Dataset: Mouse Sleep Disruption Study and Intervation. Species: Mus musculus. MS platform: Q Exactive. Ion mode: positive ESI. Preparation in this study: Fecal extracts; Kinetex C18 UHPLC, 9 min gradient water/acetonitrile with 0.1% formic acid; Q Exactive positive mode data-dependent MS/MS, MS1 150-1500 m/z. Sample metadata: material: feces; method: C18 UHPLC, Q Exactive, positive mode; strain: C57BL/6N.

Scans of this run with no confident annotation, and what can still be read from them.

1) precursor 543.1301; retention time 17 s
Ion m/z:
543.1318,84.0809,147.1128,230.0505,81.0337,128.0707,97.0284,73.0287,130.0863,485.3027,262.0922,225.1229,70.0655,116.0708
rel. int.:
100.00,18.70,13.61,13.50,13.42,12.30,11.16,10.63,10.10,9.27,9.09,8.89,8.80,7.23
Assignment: Small ions: 116.0708 C5H10NO2+, 84.0809 C5H10N+, 73.0287 C3H5O2+, 70.0655 C4H8N+. Often a marker: 84.0809 (lysine or pipecolate immonium), 70.0655 (proline immonium); isomers are possible. Candidate ion formulas, none certain: C18H27N2O17+ 0.14. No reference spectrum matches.

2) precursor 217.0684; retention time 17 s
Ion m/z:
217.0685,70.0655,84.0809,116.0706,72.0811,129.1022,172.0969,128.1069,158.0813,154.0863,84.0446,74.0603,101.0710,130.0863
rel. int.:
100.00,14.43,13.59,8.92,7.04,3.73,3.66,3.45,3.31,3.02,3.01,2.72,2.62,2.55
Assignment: Small ions: 101.0710 C4H9N2O+, 84.0446 C4H6NO+, 74.0603 C3H8NO+, 70.0655 C4H8N+. Often a marker: 84.0446 (glutamate or glutamine fragment), 70.0655 (proline immonium); isomers are possible. No formula scored well. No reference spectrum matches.

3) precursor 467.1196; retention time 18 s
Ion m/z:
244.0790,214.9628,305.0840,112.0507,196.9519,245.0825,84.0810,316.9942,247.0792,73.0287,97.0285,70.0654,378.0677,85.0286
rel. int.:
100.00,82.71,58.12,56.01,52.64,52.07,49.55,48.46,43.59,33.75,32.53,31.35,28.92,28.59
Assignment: Small ions: 85.0286 C4H5O2+, 84.0810 C5H10N+, 73.0287 C3H5O2+, 70.0654 C4H8N+. Often a marker: 84.0810 (lysine or pipecolate immonium), 70.0654 (proline immonium); isomers are possible. No formula scored well. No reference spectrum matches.

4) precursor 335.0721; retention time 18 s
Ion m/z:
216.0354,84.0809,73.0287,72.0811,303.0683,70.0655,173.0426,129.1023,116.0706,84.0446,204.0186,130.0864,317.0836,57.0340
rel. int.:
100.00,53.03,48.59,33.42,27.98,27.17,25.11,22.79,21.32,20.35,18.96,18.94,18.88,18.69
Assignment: Small ions: 116.0706 C5H10NO2+, 84.0809 C5H10N+, 84.0446 C4H6NO+, 73.0287 C3H5O2+, 72.0811 C4H10N+, 70.0655 C4H8N+, 57.0340 C3H5O+. Often a marker: 84.0809 (lysine or pipecolate immonium), 84.0446 (glutamate or glutamine fragment), 70.0655 (proline immonium); isomers are possible. No formula scored well. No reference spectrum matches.

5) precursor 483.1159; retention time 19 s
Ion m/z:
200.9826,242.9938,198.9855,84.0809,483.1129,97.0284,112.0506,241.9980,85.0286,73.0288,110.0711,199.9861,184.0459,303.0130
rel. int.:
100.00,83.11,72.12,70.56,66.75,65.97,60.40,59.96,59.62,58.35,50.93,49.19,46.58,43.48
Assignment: Small ions: 85.0286 C4H5O2+, 84.0809 C5H10N+, 73.0288 C3H5O2+. Often a marker: 84.0809 (lysine or pipecolate immonium); isomers are possible. No formula scored well. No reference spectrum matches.

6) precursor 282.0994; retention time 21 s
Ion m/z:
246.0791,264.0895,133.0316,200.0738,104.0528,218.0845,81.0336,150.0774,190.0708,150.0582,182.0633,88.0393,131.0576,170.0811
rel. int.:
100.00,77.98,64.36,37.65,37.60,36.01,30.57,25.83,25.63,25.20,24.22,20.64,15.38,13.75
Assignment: C10H20NO6S+; most likely C10H19NO6S as [M+H]+. No structure assigned. Confidence 0.86.
Candidates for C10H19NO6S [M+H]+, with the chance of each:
  CSCCC(NCC(=O)C(O)C(O)CO)C(=O)O (12%)
  other (88%)
Peaks:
  264.0895 = C10H18NO5S+ loss of H2O
  246.0791 = C10H16NO4S+ loss of 2 H2O
  218.0845 = C9H16NO3S+ loss of CH2O2 + H2O
  200.0738 = C9H14NO2S+ loss of CH6O4
  190.0708 = C7H12NO5+ loss of C3H8OS
  182.0633 = C9H12NOS+
  170.0811 = C8H12NO3+
  150.0582 = C5H12NO2S+
  133.0316 = C5H9O2S+
  104.0528 = C4H10NS+
  88.0393 = C3H6NO2+
  81.0336 = C5H5O+

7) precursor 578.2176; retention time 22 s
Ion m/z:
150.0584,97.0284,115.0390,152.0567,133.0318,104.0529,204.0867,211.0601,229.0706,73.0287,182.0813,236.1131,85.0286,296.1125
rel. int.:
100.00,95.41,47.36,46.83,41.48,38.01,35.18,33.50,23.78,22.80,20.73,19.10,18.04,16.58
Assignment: Small ions: 115.0390 C5H7O3+, 85.0286 C4H5O2+, 73.0287 C3H5O2+. No formula scored well. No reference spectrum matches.

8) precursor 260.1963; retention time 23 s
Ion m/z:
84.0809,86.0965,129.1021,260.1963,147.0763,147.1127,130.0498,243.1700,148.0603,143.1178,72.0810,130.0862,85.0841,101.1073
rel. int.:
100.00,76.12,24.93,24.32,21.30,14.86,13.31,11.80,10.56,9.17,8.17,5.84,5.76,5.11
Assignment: Likely H-Lys-Leu-OH, CC(C)CC(NC(=O)C(N)CCCCN)C(=O)O or a close isomer (C12H25N3O3, [M+H]+). Confidence 0.74.
Candidates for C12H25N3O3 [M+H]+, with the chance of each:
  Lysyl-Isoleucine, CCC(C)C(NC(=O)C(N)CCCCN)C(=O)O (9%)
  isoleucyl-lysine, CCC(C)C(N)C(=O)NC(CCCCN)C(=O)O (5%)
  H-Lys-Leu-OH, CC(C)CC(NC(=O)C(N)CCCCN)C(=O)O (5%)
  6-amino-2-(2-aminohexanoylamino)hexanoic acid, CCCCC(N)C(=O)NC(CCCCN)C(=O)O (3%)
  other (78%)
Peaks:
  260.1963 = C12H26N3O3+ (precursor)
  243.1700 = C12H23N2O3+ loss of NH3
  147.1127 = C6H15N2O2+
  147.0763 = C5H11N2O3+
  143.1178 = C7H15N2O+
  130.0862 = C6H12NO2+
  130.0498 = C5H8NO3+
  101.1073 = C5H13N2+
  86.0965 = C5H12N+
  84.0809 = C5H10N+
  72.0810 = C4H10N+

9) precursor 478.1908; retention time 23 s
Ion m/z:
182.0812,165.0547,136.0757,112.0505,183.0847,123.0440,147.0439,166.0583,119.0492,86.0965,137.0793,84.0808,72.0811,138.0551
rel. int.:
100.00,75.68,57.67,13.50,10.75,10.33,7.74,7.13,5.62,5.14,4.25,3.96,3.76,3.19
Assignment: C18H33NNaO12+; most likely C18H33NO12 as [M+Na]+. No structure assigned. Another ion of the same compound would help confirm this. Confidence 0.72.
Peaks:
  182.0812 = C9H12NO3+
  165.0547 = C9H9O3+
  147.0439 = C9H7O2+
  136.0757 = C8H10NO+
  123.0440 = C7H7O2+
  119.0492 = C8H7O+
  86.0965 = C5H12N+

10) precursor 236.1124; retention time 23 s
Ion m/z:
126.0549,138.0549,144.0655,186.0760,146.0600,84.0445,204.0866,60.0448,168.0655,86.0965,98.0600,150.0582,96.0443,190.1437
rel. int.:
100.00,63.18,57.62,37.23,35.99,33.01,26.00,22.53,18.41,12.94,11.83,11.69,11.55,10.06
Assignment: Likely Methyl 2-acetamido-2-deoxy-glucopyranoside, COC1OC(CO)C(O)C(O)C1NC(C)=O or a close isomer (C9H17NO6, [M+H]+). Confidence 0.82.
Candidates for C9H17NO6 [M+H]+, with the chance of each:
  Methyl 2-acetamido-2-deoxy-glucopyranoside, COC1OC(CO)C(O)C(O)C1NC(C)=O (29%)
  COC1OC(CO)C(O)C(NC(C)=O)C1O (4%)
  COC1OC(C(O)CO)C(O)C1NC(C)=O (3%)
  other (64%)
Peaks:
  204.0866 = C8H14NO5+ loss of CH4O
  186.0760 = C8H12NO4+ loss of CH6O2
  168.0655 = C8H10NO3+ loss of CH8O3
  146.0600 = C9H8NO+ loss of H10O5
  144.0655 = C6H10NO3+ loss of C3H8O3
  138.0549 = C7H8NO2+ loss of C2H10O4
  126.0549 = C6H8NO2+
  98.0600 = C5H8NO+
  96.0443 = C5H6NO+
  86.0965 = C5H12N+
  84.0445 = C4H6NO+
  60.0448 = C2H6NO+

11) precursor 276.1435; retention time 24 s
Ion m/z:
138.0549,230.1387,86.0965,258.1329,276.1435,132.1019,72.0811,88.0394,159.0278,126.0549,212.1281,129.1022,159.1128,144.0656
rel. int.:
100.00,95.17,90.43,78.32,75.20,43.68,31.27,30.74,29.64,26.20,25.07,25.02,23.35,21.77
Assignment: Best ion formula, uncertain: C12H22NO6+. This scan alone may not settle the call. Confidence 0.78.
Peaks:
  276.1435 = C12H22NO6+ (precursor)
  258.1329 = C12H20NO5+ loss of H2O
  230.1387 = C11H20NO4+ loss of CH2O2
  212.1281 = C11H18NO3+ loss of CH2O2 + H2O
  159.0278 = C6H7O5+
  144.0656 = C6H10NO3+
  138.0549 = C7H8NO2+
  132.1019 = C6H14NO2+
  126.0549 = C6H8NO2+
  88.0394 = C3H6NO2+
  86.0965 = C5H12N+
  72.0811 = C4H10N+

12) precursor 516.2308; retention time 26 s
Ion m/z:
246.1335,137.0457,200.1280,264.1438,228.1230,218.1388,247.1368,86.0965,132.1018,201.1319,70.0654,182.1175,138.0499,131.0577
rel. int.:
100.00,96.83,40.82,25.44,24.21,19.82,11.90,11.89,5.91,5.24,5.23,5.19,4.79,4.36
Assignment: Small ions: 86.0965 C5H12N+, 70.0654 C4H8N+. No formula scored well. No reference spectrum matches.

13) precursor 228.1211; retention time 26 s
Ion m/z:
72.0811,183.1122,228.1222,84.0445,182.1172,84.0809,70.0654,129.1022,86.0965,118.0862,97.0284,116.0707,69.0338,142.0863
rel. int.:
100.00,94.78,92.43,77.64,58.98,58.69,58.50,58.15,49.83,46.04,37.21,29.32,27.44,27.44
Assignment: C11H18NO4+; most likely C11H17NO4 as [M+H]+. No structure assigned. Confidence 0.79.
Candidates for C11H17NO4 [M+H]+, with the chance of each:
  CCC(C)C(NC(=O)C=CC(C)=O)C(=O)O (in silico) (12%)
  CC(=O)C=CC(=O)NC(CC(C)C)C(=O)O (in silico) (3%)
  other (85%)
Peaks:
  228.1222 = C11H18NO4+ (precursor)
  182.1172 = C10H16NO2+ loss of CH2O2
  142.0863 = C7H12NO2+ loss of C4H6O2
  118.0862 = C5H12NO2+
  116.0707 = C5H10NO2+
  97.0284 = C5H5O2+
  86.0965 = C5H12N+
  84.0809 = C5H10N+
  84.0445 = C4H6NO+
  72.0811 = C4H10N+
  70.0654 = C4H8N+
  69.0338 = C4H5O+

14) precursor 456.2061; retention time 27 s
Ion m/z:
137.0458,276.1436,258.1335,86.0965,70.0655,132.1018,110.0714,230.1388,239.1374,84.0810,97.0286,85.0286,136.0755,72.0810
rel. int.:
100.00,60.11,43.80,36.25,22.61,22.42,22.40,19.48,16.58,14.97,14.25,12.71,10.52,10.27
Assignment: C18H34NO12+; most likely C18H33NO12 as [M+H]+. No structure assigned. Confidence 0.95.
Candidates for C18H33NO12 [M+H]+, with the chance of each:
  CC(C)CC(NCC1(O)OC(CO)C(OC2OC(CO)C(O)C(O)C2O)C1O)C(=O)O (10%)
  CC(C)CC(NCC1(O)OCC(O)C(OC2OC(CO)C(O)C(O)C2O)C1O)C(=O)O (8%)
  other (82%)
Peaks:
  276.1436 = C12H22NO6+
  258.1335 = C12H20NO5+
  230.1388 = C11H20NO4+
  136.0755 = C8H10NO+
  132.1018 = C6H14NO2+
  97.0286 = C5H5O2+
  86.0965 = C5H12N+
  85.0286 = C4H5O2+
  84.0810 = C5H10N+
  72.0810 = C4H10N+
  70.0655 = C4H8N+

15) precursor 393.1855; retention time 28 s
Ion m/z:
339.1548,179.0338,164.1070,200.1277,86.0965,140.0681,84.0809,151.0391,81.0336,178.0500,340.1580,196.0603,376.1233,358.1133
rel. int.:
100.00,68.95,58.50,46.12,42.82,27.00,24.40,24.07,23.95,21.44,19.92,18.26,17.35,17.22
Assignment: Best ion formula, uncertain: C16H29N2O9+. Confidence 0.59.
Candidates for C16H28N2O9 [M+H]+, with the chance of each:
  CCCCC(=O)NCC(O)C(O)C1OC(O)(C(=O)O)CC(O)C1NC(C)=O (19%)
  CCC(C)C(=O)NCC(O)C(O)C1OC(O)(C(=O)O)CC(O)C1NC(C)=O (5%)
  other (76%)
Peaks:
  339.1548 = C16H23N2O6+ loss of 3 H2O
  200.1277 = C10H18NO3+
  196.0603 = C9H10NO4+
  179.0338 = C9H7O4+
  178.0500 = C9H8NO3+
  164.1070 = C10H14NO+
  151.0391 = C8H7O3+
  86.0965 = C5H12N+
  84.0809 = C5H10N+
  81.0336 = C5H5O+
